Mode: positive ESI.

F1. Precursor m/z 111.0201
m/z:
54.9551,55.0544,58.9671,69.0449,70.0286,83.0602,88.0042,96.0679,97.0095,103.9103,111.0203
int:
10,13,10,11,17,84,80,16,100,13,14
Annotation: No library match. Formula: undetermined. Elutes at 764 s.

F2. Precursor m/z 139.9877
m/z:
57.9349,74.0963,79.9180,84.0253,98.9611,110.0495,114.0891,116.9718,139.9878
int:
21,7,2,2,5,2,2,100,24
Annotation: Reads as inorganic or metal-containing ion. A better scan would help confirm this. Elutes at 767 s.

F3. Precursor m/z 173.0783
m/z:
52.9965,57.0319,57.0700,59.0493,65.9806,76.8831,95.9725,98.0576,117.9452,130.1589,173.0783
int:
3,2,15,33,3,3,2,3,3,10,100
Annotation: Best ion formula, uncertain: C6H14NaO4+. Elutes at 769 s.
Ranked candidates for C6H14O4 [M+Na]+: Triethylene glycol, OCCOCCOCCO, p=35%; other, p=65%

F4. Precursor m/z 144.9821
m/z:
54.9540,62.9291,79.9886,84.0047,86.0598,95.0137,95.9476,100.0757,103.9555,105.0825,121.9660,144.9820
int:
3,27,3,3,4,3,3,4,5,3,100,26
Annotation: Reads as inorganic or metal-containing ion. A better scan would help confirm this. Elutes at 789 s.

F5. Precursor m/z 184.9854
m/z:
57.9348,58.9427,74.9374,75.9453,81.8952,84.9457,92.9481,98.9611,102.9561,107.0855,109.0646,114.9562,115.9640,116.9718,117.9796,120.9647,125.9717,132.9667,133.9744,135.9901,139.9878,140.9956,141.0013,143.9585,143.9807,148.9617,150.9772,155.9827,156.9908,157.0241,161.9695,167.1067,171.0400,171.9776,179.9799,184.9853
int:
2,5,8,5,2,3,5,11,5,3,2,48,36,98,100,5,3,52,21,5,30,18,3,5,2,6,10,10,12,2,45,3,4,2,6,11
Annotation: Reads as inorganic or metal-containing ion. Elutes at 784 s.

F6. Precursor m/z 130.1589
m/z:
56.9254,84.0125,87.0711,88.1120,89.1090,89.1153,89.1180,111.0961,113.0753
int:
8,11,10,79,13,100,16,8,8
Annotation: Ion formula C8H20N+; adduct and structure open. Some main peaks are unassigned, so the spectrum may be mixed. Elutes at 783 s.

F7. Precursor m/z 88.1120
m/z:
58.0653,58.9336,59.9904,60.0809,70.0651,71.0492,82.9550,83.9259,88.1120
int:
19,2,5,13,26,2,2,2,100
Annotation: C5H14N+; most likely C5H13N as [M+H]+. No structure assigned. Likely class: Organonitrogen compounds. Elutes at 786 s.
Ranked candidates for C5H13N [M+H]+: N-ethylpropan-1-amine, CCCNCC, p=6%; N-ethylpropan-2-amine, CCNC(C)C, p=6%; Isoamylamine, CC(C)CCN, p=6%; Pentylamine, CCCCCN, p=5%; N,N-dimethylpropan-1-amine, CCCN(C)C, p=4%; other, p=73%

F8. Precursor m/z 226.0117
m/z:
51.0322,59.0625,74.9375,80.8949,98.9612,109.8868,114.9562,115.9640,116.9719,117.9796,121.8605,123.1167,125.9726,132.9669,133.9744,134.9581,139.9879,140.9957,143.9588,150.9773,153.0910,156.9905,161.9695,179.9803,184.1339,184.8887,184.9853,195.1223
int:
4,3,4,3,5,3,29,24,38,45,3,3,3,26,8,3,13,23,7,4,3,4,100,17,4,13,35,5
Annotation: Reads as inorganic or metal-containing ion. Elutes at 772 s.

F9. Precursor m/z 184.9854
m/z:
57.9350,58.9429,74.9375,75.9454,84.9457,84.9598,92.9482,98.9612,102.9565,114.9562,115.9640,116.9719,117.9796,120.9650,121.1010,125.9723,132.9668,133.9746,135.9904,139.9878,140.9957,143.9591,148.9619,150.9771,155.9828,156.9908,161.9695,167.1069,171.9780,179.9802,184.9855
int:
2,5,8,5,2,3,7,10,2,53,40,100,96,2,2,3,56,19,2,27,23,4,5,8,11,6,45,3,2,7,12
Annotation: Reads as inorganic or metal-containing ion. Elutes at 763 s.

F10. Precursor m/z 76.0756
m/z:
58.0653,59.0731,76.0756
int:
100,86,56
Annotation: Likely Trimethylamine N-oxide, C[N+](C)(C)[O-] or a close isomer (C3H9NO, [M+H]+). Likely class: Organonitrogen compounds. Elutes at 781 s.
Ranked candidates for C3H9NO [M+H]+: Trimethylamine N-oxide, C[N+](C)(C)[O-], p=45%; other, p=55%

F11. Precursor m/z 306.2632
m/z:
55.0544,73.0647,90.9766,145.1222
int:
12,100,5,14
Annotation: Fragments: 145.1222 C8H17O2+, 73.0647 C4H9O+, 55.0544 C4H7+. Best ion formula, uncertain: C16H36NO4+. Elutes at 790 s.
Ranked candidates for C16H32O4 [M+NH4]+: 1,6,11,16-tetraoxacycloicosane, C1CCOCCCCOCCCCOCCCCOC1, p=18%; other, p=82%

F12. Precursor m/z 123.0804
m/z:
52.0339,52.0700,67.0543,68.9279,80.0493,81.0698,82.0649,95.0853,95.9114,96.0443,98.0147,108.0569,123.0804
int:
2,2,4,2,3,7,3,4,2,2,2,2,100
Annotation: Main product ions: 95.0853 C7H11+, 81.0698 C6H9+, 67.0543 C5H7+. Ion formula C8H11O+; adduct and structure open. Elutes at 779 s.

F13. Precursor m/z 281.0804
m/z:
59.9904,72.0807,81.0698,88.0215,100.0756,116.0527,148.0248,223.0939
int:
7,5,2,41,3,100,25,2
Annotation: Likely S-(diethylcarbamothioylsulfanyl) N,N-diethylcarbamothioate, CCN(CC)C(=O)SSC(=S)N(CC)CC (C10H20N2OS3, [M+H]+). Elutes at 771 s.
Ranked candidates for C10H20N2OS3 [M+H]+: S-(diethylcarbamothioylsulfanyl) N,N-diethylcarbamothioate, CCN(CC)C(=O)SSC(=S)N(CC)CC, p=73%; other, p=27%

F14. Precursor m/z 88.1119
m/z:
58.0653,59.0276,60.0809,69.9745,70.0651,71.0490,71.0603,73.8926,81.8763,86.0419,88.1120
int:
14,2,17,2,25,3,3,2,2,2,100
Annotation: Main product ions: 60.0809 C3H10N+, 58.0653 C3H8N+. C5H14N+; most likely C5H13N as [M+H]+. No structure assigned. Elutes at 765 s.

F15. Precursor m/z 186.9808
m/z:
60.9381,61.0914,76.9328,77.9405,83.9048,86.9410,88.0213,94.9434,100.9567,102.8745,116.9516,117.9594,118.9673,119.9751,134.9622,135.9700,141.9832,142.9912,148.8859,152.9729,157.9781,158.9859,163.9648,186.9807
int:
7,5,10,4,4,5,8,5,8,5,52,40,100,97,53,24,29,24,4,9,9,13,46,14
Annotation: Reads as inorganic or metal-containing ion. Elutes at 762 s.

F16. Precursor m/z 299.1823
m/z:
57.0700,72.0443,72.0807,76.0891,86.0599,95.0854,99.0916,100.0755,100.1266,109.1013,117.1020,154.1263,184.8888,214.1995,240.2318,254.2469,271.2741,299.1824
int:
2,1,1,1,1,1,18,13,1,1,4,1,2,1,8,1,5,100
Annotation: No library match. Formula: undetermined. Fragments with one fitting formula: 117.1020 C5H13N2O+, 100.0755 C5H10NO+, 99.0916 C5H11N2+, 72.0443 C3H6NO+, 57.0700 C4H9+. Elutes at 781 s.

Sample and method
Source: Komagataella phaffii
Instrument: Q Exactive HF
Sample metadata: method: reverse phase, positive mode, DDA, Q Exactive HF
Project: Komagataella phaffii metabolites RP ACN
